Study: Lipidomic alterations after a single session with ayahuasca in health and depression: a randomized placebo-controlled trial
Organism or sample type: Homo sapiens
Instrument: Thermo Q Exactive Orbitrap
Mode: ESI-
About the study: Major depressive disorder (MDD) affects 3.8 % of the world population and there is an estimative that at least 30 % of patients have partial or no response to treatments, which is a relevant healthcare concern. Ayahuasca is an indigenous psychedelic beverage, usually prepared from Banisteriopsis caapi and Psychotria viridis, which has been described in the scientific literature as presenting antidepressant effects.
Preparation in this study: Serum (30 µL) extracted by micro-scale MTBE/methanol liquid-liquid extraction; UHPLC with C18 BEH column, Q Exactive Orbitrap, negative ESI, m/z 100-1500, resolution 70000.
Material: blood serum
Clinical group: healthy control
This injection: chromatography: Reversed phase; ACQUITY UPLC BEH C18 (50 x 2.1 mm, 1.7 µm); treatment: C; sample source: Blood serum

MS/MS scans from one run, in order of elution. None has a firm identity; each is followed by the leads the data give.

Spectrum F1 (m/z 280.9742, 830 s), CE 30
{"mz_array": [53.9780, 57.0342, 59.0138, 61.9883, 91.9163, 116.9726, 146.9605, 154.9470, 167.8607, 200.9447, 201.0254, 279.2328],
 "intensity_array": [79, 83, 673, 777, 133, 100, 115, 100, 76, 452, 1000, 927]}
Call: Fragments with one fitting formula: 59.0138 C2H3O2-, 57.0342 C3H5O-.

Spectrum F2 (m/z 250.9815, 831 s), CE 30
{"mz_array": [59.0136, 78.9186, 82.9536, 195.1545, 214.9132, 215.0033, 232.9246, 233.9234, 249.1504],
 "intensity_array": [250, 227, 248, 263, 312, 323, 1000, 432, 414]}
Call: Reads as inorganic or metal-containing ion. Confidence 0.80.

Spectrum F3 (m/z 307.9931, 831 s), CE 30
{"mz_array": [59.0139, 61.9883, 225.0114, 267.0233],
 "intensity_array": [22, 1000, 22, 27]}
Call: Ranked ion formulas (unconfirmed): C13H11BrNO3-, score 0.38; C11H12Cl2NO3S-, score 0.10.
